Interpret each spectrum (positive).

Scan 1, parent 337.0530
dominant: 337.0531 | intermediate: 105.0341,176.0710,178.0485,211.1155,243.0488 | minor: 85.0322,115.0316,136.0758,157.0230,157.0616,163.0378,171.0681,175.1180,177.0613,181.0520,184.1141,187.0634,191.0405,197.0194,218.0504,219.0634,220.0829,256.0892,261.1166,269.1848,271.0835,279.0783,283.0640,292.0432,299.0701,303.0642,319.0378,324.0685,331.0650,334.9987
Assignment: Precursor loses H2S to 303.0642. Small ions: 136.0758 C8H10NO+. Possible markers: 136.0758 (tyrosine immonium). Elutes at 1.2 min.

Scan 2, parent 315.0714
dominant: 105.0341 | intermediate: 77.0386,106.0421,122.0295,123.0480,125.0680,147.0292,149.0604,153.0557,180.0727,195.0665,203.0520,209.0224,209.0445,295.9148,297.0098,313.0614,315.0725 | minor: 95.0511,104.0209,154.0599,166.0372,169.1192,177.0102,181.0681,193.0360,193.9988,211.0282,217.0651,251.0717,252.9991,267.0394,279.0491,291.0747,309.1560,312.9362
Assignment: Tentatively 2-benzoyloxy-3,4,5-trihydroxyhexanedioic acid, O=C(OC(C(=O)O)C(O)C(O)C(O)C(=O)O)c1ccccc1 (C13H14O9, [M+H]+). A better scan would help confirm this. Elutes at 1.2 min.
Possible structures for C13H14O9 [M+H]+ (probability): 2-benzoyloxy-3,4,5-trihydroxyhexanedioic acid, O=C(OC(C(=O)O)C(O)C(O)C(O)C(=O)O)c1ccccc1, p=0.59 | something else, p=0.41
Peak formulas, by exact mass: 315.0725 = C13H15O9+ (precursor) | 209.0445 = C10H9O5+ | 153.0557 = C8H9O3+ | 149.0604 = C9H9O2+ | 147.0292 = C5H7O5+ | 105.0341 = C7H5O+ | 77.0386 = C6H5+

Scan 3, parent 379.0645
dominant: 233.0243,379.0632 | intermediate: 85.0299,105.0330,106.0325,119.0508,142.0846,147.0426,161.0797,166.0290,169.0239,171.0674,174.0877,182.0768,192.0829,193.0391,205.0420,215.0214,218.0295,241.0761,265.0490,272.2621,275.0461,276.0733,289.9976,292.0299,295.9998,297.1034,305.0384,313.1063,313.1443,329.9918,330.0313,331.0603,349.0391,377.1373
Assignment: Best ion formula, uncertain: C15H16NaO10+. A better scan would help confirm this. Elutes at 1.2 min.

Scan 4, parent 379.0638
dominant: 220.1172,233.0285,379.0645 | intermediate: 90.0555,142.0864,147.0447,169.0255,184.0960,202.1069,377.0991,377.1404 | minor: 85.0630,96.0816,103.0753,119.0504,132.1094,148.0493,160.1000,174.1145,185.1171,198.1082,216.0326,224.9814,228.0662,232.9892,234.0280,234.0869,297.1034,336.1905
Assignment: Composition C15H16NaO10+; not identified further. Some main peaks are unassigned, so the spectrum may be mixed. Elutes at 1.3 min.

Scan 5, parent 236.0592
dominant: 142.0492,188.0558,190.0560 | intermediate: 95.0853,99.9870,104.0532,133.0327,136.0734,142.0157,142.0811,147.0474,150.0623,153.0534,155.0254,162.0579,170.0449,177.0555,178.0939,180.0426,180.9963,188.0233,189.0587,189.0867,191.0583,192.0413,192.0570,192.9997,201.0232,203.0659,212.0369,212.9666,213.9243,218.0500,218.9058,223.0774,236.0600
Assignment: Likely formula C8H13NO5S ([M+H]+, ion C8H14NO5S+). Likely class: Carboxylic acids and derivatives. Elutes at 1.3 min.
Peak formulas, by exact mass: 236.0600 = C8H14NO5S+ (precursor) | 188.0558 = C7H10NO5+ | 170.0449 = C7H8NO4+ | 162.0579 = C6H12NO2S+ | 147.0474 = C6H11O2S+ | 142.0492 = C6H8NO3+ | 133.0327 = C5H9O2S+ | 104.0532 = C4H10NS+ | 95.0853 = C7H11+

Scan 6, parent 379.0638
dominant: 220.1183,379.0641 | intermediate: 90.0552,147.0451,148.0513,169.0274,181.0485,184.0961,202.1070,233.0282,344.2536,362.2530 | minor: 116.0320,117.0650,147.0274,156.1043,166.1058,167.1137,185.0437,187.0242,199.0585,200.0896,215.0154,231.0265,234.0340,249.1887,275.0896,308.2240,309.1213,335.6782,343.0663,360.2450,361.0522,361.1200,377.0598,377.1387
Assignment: Composition C15H16NaO10+; not identified further. Elutes at 1.3 min.

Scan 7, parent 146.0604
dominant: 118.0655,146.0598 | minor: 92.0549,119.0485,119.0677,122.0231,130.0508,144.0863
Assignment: Composition C9H8NO+; not identified further. A better scan would help confirm this. Elutes at 1.3 min.
Peak formulas, by exact mass: 146.0598 = C9H8NO+ (precursor) | 118.0655 = C8H8N+

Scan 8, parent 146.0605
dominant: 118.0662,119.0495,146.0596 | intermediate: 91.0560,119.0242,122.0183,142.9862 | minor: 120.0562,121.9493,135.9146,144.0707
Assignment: Best ion formula, uncertain: C9H8NO+. A better scan would help confirm this. Elutes at 1.3 min.
Peak formulas, by exact mass: 146.0596 = C9H8NO+ (precursor) | 119.0495 = C8H7O+ | 118.0662 = C8H8N+

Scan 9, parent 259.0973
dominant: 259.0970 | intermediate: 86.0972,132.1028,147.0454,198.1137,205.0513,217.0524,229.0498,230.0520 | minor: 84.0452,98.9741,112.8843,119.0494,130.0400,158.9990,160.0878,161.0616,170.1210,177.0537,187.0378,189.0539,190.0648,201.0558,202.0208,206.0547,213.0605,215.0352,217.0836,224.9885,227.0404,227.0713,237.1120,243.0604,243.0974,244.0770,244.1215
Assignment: Precursor loses CH4O to 227.0713. Small ions: 130.0400 C7H4N3+. Elutes at 1.3 min.

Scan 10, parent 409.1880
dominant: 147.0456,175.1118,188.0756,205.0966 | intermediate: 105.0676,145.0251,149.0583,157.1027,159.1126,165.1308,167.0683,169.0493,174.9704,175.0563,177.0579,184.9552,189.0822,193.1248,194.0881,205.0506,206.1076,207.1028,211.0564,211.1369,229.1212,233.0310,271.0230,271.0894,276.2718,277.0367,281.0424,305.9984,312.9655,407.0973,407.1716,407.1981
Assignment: Composition C22H25N4O4+; not identified further. A better scan would help confirm this. Elutes at 1.3 min.

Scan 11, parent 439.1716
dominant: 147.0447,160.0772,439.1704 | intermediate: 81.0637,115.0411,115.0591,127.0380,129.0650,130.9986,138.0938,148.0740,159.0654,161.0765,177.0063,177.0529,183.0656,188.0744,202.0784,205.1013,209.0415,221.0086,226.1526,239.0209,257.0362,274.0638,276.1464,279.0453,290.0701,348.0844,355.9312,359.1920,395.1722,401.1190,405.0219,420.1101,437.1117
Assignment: Composition C20H27N2O9+; not identified further. A better scan would help confirm this. Elutes at 1.3 min.

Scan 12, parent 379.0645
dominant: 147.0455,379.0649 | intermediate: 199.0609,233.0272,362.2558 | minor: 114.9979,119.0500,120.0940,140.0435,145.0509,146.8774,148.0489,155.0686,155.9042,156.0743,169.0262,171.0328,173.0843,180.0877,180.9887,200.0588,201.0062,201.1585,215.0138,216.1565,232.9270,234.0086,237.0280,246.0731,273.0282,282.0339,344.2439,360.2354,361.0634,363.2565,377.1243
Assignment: Best ion formula, uncertain: C15H16NaO10+. A better scan would help confirm this. Elutes at 1.3 min.

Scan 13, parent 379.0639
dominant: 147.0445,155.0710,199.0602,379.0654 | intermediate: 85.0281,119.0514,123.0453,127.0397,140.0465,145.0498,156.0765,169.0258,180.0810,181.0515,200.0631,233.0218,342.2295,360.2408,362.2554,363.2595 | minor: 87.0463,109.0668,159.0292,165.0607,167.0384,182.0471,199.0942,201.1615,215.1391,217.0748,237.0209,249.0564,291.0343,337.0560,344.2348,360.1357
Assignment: Likely formula C15H16O10 ([M+Na]+, ion C15H16NaO10+). A better scan would help confirm this. Elutes at 1.4 min.
Possible structures for C15H16O10 [M+Na]+ (probability): Coumaroyl + C6H9O8, O=C(C=Cc1ccc(O)cc1)OC(C(=O)O)C(O)C(O)C(O)C(=O)O, p=0.17 | something else, p=0.83
Peak formulas, by exact mass: 379.0654 = C15H16NaO10+ (precursor) | 337.0560 = C15H13O9+ | 199.0602 = C9H11O5+ | 169.0258 = C9H6NaO2+ | 159.0292 = C6H7O5+ | 155.0710 = C8H11O3+ | 147.0445 = C9H7O2+ | 145.0498 = C6H9O4+ | 140.0465 = C7H8O3+• | 127.0397 = C6H7O3+ | 85.0281 = C4H5O2+

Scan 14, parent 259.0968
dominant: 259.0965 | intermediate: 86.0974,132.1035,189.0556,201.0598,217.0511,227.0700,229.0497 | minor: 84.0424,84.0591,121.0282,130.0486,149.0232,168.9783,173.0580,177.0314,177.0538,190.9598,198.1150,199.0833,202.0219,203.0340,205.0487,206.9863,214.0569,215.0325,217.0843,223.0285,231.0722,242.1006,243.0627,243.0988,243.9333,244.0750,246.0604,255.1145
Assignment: Precursor loses CH4O to 227.0700, C3H6 to 217.0511. Elutes at 1.4 min.

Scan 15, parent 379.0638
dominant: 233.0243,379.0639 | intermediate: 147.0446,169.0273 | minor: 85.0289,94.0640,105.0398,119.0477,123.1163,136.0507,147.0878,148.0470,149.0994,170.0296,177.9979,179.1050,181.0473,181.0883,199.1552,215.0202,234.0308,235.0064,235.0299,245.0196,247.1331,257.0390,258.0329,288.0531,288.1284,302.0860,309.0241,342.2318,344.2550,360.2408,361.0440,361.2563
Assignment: Best ion formula, uncertain: C15H16NaO10+. A better scan would help confirm this. Elutes at 1.4 min.

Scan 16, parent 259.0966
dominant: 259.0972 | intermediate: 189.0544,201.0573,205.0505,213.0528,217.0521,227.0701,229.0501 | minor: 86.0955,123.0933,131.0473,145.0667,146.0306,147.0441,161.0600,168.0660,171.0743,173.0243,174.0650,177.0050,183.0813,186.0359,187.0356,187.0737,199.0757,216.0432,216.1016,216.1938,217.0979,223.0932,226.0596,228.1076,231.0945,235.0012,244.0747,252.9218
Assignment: Precursor loses CH4O to 227.0701. Elutes at 1.4 min.

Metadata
Organism: Citrus sinensis
Mass spectrometer: maXis 4G
Preparation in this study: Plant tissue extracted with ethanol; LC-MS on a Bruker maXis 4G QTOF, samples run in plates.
This injection: strain: Valencia; material: Leaf; hlb disease rating: 5; genotype: rootstock: Swingle
Project: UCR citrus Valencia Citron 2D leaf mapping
